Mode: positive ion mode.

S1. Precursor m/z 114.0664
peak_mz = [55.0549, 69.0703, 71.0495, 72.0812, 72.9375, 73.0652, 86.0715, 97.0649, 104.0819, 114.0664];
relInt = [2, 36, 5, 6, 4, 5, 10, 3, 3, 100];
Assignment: Tentative composition C4H8N3O+. A better scan would help confirm this. It comes off at 37 s.

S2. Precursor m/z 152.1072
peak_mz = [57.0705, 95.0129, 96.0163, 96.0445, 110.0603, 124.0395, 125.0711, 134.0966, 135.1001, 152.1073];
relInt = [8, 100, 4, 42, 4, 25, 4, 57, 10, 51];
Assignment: Ion C9H14NO+, likely [M+H]+ of C9H13NO; structure open. It comes off at 37 s.

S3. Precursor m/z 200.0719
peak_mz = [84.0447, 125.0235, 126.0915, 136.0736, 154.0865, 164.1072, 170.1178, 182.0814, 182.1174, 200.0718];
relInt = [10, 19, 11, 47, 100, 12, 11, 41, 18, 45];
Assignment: Ion formula C7H15NNaO2S+; adduct and structure open. This ion alone may not settle the call. Some main peaks are unassigned, so the spectrum may be mixed. It comes off at 37 s.

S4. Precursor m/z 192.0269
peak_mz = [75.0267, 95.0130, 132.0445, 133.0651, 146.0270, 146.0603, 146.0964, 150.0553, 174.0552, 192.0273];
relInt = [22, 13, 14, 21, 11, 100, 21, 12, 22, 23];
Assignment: Ion formula C7H7NNaO4+; adduct and structure open. This ion alone may not settle the call. Some main peaks are unassigned, so the spectrum may be mixed. It comes off at 38 s.

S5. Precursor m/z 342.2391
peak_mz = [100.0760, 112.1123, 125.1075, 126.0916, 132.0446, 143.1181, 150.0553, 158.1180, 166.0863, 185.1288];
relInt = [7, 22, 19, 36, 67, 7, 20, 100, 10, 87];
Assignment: Tentative composition C17H32N3O4+. This ion alone may not settle the call. (p = 0.54). It comes off at 38 s.
Peak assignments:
185.1288 C9H17N2O2+ loss of C8H15NO2
166.0863 C9H12NO2+ loss of C8H20N2O2
158.1180 C8H16NO2+ loss of C9H16N2O2
150.0553 C8H8NO2+ loss of C9H24N2O2
143.1181 C7H15N2O+ loss of C10H17NO3
132.0446 C8H6NO+
126.0916 C7H12NO+
125.1075 C7H13N2+
112.1123 C7H14N+
100.0760 C5H10NO+

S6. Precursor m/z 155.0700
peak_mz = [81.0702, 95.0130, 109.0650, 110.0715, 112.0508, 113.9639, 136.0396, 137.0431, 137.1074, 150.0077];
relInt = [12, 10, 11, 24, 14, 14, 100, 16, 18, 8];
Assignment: Tentative composition C8H11O3+. Some main peaks are unassigned, so the spectrum may be mixed. It comes off at 39 s.

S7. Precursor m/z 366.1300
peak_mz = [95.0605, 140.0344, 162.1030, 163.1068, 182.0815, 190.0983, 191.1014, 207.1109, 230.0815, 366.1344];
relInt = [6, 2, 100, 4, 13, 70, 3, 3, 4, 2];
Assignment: Precursor loses C6H8O6 to 190.0983. Formula candidates: C16H20N3O7+ 0.57. If right, neutral C16H19N3O7, [M+H]+. Assuming C16H20N3O7+: fragments: 190.0983 C10H12N3O+, 182.0815 C9H12NO3+, 162.1030 C9H12N3+, 95.0605 C5H7N2+. It comes off at 39 s.

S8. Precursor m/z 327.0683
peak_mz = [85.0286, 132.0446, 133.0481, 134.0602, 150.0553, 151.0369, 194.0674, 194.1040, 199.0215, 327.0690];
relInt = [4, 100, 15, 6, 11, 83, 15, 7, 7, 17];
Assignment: Ion formula C12H16NaO9+; adduct and structure open. A better scan would help confirm this. Some main peaks are unassigned, so the spectrum may be mixed. It comes off at 40 s.

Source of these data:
Source: Homo sapiens
Mass spectrometer: Q Exactive
Study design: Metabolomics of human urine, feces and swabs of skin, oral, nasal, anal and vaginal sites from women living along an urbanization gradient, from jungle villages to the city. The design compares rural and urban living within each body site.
Sample metadata: extract: methanol; method: C18 positive ESI, Q Exactive; clinical group: healthy; material: urine
Project: Amerindians UrbanizationGradient
